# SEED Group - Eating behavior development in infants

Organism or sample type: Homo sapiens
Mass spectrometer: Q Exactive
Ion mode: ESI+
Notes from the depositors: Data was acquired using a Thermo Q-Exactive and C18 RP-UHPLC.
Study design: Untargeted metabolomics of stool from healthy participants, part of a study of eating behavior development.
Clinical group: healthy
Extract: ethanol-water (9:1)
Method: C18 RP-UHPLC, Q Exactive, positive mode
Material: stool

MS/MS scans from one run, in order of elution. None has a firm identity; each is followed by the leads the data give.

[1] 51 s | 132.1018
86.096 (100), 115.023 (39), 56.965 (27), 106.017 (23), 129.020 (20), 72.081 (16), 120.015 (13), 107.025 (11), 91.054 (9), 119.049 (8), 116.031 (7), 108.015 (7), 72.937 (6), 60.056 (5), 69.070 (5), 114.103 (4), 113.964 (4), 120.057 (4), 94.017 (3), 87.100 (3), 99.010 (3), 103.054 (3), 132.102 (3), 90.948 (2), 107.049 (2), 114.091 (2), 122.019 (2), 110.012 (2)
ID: Neutral losses: CH2O2 to 86.096, C2H4O2 to 72.081. Likely formula C6H13NO2 ([M+H]+, ion C6H14NO2+). Much of the strong signal is not assigned to this ion.

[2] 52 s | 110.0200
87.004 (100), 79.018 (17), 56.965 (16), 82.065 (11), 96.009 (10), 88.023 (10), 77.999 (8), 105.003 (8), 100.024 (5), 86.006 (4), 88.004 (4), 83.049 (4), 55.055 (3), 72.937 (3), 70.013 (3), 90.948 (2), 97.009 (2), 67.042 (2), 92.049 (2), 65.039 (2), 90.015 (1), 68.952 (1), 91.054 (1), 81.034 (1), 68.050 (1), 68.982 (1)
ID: Likely magnesium adduct ion: MgC2H4N3O+. (p = 0.91)

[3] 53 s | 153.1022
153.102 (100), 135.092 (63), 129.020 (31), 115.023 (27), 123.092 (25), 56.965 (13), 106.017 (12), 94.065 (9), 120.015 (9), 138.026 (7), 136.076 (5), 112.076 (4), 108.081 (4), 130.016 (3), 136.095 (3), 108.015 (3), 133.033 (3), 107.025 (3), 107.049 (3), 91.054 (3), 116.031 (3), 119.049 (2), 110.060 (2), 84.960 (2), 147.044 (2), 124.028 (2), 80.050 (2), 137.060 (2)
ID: Neutral losses: H2O to 135.092, CH2O to 123.092. Likely formula C8H12N2O ([M+H]+, ion C8H13N2O+).

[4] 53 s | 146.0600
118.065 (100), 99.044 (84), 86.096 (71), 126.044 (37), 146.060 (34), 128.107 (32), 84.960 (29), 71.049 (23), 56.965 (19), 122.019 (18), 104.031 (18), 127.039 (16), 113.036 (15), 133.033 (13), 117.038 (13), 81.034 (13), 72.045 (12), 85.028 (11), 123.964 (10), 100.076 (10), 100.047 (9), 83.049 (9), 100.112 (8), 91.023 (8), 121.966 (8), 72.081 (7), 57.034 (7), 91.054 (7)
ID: Neutral losses: CO to 118.065. The ion is C9H8NO+. Much of the strong signal is not assigned to this ion.

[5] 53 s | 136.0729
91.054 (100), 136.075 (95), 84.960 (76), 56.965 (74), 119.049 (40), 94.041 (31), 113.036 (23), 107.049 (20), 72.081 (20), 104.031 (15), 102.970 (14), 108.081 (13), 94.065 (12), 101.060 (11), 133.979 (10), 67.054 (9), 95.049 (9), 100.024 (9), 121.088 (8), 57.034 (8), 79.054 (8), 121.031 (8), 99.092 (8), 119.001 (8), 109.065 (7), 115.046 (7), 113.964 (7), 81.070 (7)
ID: Fragments with one fitting formula: 94.065 C6H8N+, 72.081 C4H10N+, 67.054 C5H7+. No confident formula. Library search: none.

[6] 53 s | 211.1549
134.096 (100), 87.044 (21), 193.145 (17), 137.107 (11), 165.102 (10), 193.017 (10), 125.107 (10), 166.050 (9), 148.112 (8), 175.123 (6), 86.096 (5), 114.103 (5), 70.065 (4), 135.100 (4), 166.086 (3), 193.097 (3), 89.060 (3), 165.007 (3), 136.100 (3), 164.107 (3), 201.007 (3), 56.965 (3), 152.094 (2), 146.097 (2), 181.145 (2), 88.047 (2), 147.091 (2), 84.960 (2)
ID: Neutral losses: H2O to 193.145. Fragments: 193.145 C10H17N4+, 137.107 C8H13N2+, 134.096 C9H12N+. Tentative composition C10H19N4O+. (p = 0.57)

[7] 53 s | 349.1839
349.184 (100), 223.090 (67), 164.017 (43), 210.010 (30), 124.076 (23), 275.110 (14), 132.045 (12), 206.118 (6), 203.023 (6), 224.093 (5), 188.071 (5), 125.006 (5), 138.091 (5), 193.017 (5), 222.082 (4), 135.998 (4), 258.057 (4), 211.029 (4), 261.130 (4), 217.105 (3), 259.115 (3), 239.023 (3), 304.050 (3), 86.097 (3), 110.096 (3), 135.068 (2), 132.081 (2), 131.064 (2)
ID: Tentative composition C14H30NaO8+. This ion alone may not settle the call.

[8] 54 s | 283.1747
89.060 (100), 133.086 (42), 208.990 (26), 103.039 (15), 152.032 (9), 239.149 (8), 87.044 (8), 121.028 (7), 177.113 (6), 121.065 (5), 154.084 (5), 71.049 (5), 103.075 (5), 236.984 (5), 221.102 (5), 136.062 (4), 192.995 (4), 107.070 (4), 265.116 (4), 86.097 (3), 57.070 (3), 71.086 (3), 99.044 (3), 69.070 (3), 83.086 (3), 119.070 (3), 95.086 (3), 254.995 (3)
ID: [M+H]+ of C12H26O7, probably Hexaethylene glycol, OCCOCCOCCOCCOCCOCCO. (p = 0.79).
Possible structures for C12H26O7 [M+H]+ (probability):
Hexaethylene glycol, OCCOCCOCCOCCOCCOCCO: 0.79
none of these: 0.21

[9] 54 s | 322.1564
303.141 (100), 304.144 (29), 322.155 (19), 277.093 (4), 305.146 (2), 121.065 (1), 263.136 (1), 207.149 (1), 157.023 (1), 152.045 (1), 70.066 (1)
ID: Tentative composition C16H24N3O2S+. This scan alone may not settle the call. (p = 0.66).
Possible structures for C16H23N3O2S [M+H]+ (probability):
CCCCOCC(O)CCc1n[nH]c(=S)n1-c1ccccc1: 0.24
none of these: 0.76

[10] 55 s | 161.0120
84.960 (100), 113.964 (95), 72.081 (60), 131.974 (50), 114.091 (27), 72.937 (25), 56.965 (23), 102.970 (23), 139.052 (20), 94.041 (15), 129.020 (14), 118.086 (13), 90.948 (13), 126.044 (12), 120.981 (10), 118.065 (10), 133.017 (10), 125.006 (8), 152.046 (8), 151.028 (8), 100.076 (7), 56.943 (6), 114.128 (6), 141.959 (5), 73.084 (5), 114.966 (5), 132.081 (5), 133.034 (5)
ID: Likely calcium adduct ion: CaC4H9O4+. This scan alone may not settle the call. (p = 0.71)

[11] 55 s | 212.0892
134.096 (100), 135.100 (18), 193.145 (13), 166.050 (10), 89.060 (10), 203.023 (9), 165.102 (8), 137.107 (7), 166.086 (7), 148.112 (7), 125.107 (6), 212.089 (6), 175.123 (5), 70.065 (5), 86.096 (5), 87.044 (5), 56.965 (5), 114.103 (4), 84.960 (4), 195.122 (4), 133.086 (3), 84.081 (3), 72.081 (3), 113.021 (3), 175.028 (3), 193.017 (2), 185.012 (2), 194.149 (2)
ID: Tentative composition C8H15NNaO4+. This ion alone may not settle the call. Much of the strong signal is not assigned to this ion.

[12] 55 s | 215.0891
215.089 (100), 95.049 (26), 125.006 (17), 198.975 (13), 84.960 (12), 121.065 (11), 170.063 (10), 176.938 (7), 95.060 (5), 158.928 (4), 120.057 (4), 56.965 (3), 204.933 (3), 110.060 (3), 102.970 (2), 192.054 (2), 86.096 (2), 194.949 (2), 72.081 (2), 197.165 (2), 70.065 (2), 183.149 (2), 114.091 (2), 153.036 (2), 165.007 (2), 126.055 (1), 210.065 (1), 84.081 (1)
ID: Likely inorganic or metal-containing ion. This scan alone may not settle the call. (p = 0.78)

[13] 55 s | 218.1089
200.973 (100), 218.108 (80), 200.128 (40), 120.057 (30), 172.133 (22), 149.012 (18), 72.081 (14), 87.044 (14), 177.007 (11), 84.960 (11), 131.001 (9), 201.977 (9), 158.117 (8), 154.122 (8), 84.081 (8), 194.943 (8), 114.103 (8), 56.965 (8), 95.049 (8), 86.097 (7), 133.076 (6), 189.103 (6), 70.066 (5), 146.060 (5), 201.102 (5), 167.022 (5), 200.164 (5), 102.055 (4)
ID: Fragments with one fitting formula: 172.133 C9H18NO2+, 158.117 C8H16NO2+, 154.122 C9H16NO+. No confident formula. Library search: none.

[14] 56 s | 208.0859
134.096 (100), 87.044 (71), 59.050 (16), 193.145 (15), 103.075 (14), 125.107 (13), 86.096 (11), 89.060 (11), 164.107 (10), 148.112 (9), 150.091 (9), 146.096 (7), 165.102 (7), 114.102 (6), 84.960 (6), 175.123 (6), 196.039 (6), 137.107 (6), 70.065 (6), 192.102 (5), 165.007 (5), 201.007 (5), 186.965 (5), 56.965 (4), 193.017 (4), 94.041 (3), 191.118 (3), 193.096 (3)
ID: Fragments with one fitting formula: 134.096 C9H12N+, 87.044 C4H7O2+, 59.050 C3H7O+. No confident formula. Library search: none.

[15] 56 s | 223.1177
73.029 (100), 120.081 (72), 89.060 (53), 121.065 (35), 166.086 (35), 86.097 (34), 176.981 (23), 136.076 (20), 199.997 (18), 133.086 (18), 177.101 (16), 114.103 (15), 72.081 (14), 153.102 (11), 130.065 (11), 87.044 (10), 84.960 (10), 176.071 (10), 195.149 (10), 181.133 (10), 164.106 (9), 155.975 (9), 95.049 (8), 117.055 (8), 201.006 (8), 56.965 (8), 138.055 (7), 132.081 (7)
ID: Fragments with one fitting formula: 120.081 C8H10N+, 89.060 C4H9O2+, 73.029 C3H5O2+. No confident formula. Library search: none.

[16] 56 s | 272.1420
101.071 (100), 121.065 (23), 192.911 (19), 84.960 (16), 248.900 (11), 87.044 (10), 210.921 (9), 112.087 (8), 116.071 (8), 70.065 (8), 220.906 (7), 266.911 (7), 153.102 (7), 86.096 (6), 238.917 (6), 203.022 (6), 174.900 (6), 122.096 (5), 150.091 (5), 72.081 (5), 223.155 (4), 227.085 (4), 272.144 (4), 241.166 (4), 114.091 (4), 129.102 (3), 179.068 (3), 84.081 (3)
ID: Fragments with one fitting formula: 121.065 C8H9O+, 101.071 C4H9N2O+, 87.044 C4H7O2+. No confident formula. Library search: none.

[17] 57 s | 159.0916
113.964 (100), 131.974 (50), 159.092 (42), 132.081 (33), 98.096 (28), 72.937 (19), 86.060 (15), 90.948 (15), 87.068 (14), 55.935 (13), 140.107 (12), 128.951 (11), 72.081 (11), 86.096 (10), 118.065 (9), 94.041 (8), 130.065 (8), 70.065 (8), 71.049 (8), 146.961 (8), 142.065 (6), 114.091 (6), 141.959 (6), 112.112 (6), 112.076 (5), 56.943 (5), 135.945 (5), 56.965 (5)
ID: Neutral losses: HCN to 132.081. The ion is C10H11N2+. This scan alone may not settle the call. Much of the strong signal is not assigned to this ion.

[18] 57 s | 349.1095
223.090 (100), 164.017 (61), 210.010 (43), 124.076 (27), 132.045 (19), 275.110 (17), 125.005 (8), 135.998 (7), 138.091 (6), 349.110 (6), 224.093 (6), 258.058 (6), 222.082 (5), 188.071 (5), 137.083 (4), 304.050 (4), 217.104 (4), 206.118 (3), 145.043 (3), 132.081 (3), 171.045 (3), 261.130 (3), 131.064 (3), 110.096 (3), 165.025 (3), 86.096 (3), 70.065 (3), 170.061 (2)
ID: Neutral losses: C2H2O3 to 275.110. Fragments with one fitting formula: 138.091 C8H12NO+, 124.076 C7H10NO+. No confident formula. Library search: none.

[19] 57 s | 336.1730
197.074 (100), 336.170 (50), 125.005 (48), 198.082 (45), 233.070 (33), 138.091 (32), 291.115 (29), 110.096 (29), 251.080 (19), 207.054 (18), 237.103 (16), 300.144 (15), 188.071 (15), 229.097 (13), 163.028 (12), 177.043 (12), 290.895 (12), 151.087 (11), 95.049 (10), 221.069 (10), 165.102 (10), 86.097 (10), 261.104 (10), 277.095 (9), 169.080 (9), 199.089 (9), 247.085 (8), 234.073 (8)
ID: Neutral losses: C2H7N to 291.115. Fragments with one fitting formula: 151.087 C8H11N2O+, 138.091 C8H12NO+, 110.096 C7H12N+. No confident formula. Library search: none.
